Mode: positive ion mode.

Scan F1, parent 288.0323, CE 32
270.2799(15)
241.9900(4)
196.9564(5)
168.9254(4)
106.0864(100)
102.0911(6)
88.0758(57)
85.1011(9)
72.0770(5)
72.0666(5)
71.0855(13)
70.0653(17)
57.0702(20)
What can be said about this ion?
Small ions: 85.1011 C6H13+, 71.0855 C5H11+, 70.0653 C4H8N+, 57.0702 C4H9+. Often a marker: 70.0653 (proline immonium); isomers are possible. The spectrum may be mixed. It comes off at 14.1 min.

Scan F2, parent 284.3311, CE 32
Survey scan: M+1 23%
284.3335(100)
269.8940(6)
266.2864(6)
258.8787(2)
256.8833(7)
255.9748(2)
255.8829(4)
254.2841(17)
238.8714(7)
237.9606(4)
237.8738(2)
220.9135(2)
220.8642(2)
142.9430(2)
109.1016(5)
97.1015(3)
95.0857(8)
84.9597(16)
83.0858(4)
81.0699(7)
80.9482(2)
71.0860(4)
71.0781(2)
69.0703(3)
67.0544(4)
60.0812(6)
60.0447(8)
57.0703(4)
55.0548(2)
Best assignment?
Small ions: 83.0858 C6H11+, 81.0699 C6H9+, 71.0860 C5H11+, 69.0703 C5H9+, 67.0544 C5H7+, 60.0812 C3H10N+, 60.0447 C2H6NO+, 57.0703 C4H9+, 55.0548 C4H7+. It comes off at 14.1 min.

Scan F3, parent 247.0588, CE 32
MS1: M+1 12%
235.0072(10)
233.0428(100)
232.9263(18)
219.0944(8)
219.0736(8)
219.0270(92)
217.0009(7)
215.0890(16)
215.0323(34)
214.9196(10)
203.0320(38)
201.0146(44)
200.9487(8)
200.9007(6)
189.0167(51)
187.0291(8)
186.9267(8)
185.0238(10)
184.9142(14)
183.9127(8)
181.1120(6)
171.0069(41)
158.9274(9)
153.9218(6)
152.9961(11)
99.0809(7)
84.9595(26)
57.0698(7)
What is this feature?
Mass differences fit C2H4 to 219.0270, CH4O to 215.0323. Small ions: 57.0698 C4H9+. It comes off at 14.1 min.

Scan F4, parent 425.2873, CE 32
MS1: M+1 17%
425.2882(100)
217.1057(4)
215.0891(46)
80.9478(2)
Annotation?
Ion formula probably C22H42NaO6+. (p = 0.52). It comes off at 14.1 min.
Annotated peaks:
- m/z 215.0891 C8H16NaO5+
- m/z 217.1057 C8H18NaO5+
- m/z 425.2882 C22H42NaO6+ (precursor)

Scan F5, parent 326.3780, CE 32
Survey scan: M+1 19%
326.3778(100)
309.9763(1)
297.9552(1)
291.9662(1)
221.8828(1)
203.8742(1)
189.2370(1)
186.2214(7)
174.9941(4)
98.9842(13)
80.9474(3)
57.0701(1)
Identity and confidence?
Composition C22H48N+; not identified further. It comes off at 14.1 min.

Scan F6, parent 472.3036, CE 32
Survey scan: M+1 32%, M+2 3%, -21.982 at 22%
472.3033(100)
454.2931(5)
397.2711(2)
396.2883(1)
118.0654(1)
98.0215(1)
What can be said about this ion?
Tentatively glycodeoxycholic acid, CC(CCC(=O)NCC(=O)O)C1CCC2C3CCC4CC(O)CCC4(C)C3CC(O)C12C (C26H43NO5, [M+Na]+). Likely class: Steroids and steroid derivatives. (p = 0.55). It comes off at 14.1 min.
Annotated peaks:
- m/z 98.0215 C2H5NNaO2+
- m/z 118.0654 C8H8N+
- m/z 396.2883 C24H39NNaO2+ (loss of C2H4O3)
- m/z 397.2711 C24H38NaO3+ (loss of C2H5NO2)
- m/z 454.2931 C26H41NNaO4+ (loss of H2O)
- m/z 472.3033 C26H43NNaO5+ (precursor)
Chance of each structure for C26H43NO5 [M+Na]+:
- glycodeoxycholic acid, CC(CCC(=O)NCC(=O)O)C1CCC2C3CCC4CC(O)CCC4(C)C3CC(O)C12C: 55%
- Glycoursodeoxycholic acid, CC(CCC(=O)NCC(=O)O)C1CCC2C3C(O)CC4CC(O)CCC4(C)C3CCC12C: 7%
- Glycohyodeoxycholic acid, CC(CCC(=O)NCC(=O)O)C1CCC2C3CC(O)C4CC(O)CCC4(C)C3CCC12C: 4%
- none of these: 34%

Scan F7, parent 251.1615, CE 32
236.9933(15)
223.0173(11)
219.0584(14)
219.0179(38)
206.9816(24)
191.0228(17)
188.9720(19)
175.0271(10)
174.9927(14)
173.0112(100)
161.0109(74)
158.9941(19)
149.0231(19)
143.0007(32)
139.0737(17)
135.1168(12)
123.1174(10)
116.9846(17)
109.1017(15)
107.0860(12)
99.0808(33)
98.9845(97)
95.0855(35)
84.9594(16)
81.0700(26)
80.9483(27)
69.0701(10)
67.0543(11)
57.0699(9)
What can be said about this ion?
Small ions: 123.1174 C9H15+, 109.1017 C8H13+, 99.0808 C6H11O+, 95.0855 C7H11+, 81.0700 C6H9+, 69.0701 C5H9+, 67.0543 C5H7+, 57.0699 C4H9+. The spectrum may be mixed. It comes off at 14.1 min.

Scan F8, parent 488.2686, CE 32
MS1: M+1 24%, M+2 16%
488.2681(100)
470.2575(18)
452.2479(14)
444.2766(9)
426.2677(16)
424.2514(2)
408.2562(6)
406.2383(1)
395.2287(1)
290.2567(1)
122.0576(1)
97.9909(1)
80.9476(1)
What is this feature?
Mass differences fit H2O to 470.2575, 2 H2O to 452.2479. Tentative formulas, best first: C24H42NO7S+, score 0.24. It comes off at 14.1 min.

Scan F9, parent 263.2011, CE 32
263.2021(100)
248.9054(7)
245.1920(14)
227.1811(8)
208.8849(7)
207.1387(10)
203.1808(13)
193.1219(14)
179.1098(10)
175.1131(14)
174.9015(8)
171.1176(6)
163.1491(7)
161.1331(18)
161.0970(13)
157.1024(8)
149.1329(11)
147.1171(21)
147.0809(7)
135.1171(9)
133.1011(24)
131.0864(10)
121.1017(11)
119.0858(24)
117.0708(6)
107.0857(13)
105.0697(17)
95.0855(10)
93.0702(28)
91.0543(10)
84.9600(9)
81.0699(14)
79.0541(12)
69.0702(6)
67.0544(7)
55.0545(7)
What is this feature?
Tentatively the lipid FA 17:3;O (C17H28O3, [M+H-H2O]+). (p = 0.67) The spectrum may be mixed. It comes off at 14.1 min.
Annotated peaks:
- m/z 55.0545 C4H7+
- m/z 67.0544 C5H7+
- m/z 69.0702 C5H9+
- m/z 79.0541 C6H7+
- m/z 81.0699 C6H9+
- m/z 91.0543 C7H7+
- m/z 93.0702 C7H9+
- m/z 95.0855 C7H11+
- m/z 105.0697 C8H9+
- m/z 107.0857 C8H11+
- m/z 117.0708 C9H9+
- m/z 119.0858 C9H11+
- m/z 121.1017 C9H13+
- m/z 131.0864 C10H11+
- m/z 133.1011 C10H13+
- m/z 135.1171 C10H15+
- m/z 147.0809 C10H11O+
- m/z 147.1171 C11H15+
- m/z 149.1329 C11H17+
- m/z 161.0970 C11H13O+
- m/z 161.1331 C12H17+
- m/z 163.1491 C12H19+
- m/z 193.1219 C12H17O2+ (loss of C5H10)
- m/z 207.1387 C13H19O2+ (loss of C4H8)
- m/z 263.2021 C17H27O2+ (precursor)

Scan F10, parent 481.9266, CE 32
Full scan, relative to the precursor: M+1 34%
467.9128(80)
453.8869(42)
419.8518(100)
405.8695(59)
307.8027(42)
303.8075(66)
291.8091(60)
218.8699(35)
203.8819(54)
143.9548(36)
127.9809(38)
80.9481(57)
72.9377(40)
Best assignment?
Likely inorganic or metal-containing ion. (p = 0.80). It comes off at 14.1 min.

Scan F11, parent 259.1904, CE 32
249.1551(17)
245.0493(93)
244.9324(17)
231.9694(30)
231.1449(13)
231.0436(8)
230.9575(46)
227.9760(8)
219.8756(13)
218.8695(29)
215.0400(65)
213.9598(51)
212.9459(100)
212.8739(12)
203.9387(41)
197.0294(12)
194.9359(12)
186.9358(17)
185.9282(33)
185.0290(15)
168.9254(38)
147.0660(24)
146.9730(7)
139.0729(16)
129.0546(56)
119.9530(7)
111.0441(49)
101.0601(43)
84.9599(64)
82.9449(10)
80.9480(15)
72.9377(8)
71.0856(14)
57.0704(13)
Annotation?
Ion C14H27O4+, likely [M+H]+ of C14H26O4; structure open. Some main peaks are unassigned, so the spectrum may be mixed. The spectrum may be mixed. It comes off at 14.0 min.

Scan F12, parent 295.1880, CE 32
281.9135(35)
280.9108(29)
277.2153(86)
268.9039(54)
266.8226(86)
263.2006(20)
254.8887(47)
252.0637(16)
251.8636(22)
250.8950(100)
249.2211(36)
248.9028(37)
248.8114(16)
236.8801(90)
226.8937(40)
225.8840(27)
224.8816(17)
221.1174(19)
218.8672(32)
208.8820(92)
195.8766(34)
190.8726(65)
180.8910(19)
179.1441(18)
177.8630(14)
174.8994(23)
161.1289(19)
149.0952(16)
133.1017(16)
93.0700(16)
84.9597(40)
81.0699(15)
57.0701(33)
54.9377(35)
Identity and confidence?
Likely inorganic or metal-containing ion. (p = 0.80) The spectrum may be mixed. It comes off at 14.1 min.

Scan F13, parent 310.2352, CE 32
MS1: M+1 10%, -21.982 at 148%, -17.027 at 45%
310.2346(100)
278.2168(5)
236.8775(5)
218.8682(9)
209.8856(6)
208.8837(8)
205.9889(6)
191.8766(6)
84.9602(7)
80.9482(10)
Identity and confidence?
Composition C16H33NNaO3+; not identified further. This ion alone may not settle the call. It comes off at 14.1 min.

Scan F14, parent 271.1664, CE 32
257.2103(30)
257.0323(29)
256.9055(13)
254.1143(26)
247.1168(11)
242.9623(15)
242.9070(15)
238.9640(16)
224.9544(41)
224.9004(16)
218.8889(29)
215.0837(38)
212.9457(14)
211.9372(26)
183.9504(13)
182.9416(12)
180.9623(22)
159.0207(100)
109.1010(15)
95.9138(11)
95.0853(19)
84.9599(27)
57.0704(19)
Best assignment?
Composition C16H24NaO2+; not identified further. This ion alone may not settle the call. Some main peaks are unassigned, so the spectrum may be mixed. The spectrum may be mixed. It comes off at 14.0 min.

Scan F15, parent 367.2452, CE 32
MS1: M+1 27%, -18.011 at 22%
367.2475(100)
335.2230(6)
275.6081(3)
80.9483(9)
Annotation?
Ion formula probably C19H36NaO5+. This ion alone may not settle the call. It comes off at 14.1 min.

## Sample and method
Species: Homo sapiens
Instrument: Thermo Q Exactive HF-X Orbitrap
Preparation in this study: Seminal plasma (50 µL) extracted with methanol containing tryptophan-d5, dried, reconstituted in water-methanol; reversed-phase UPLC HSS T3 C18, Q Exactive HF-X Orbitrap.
Material: seminal plasma
Clinical group: low semen quality
Birth outcome: Live birth
Run details: seminal quality: LSQ; chromatography: Reversed phase; Acquity UPLC HSS T3 C18 (100 x 2.1mm, 1.8um)
Project: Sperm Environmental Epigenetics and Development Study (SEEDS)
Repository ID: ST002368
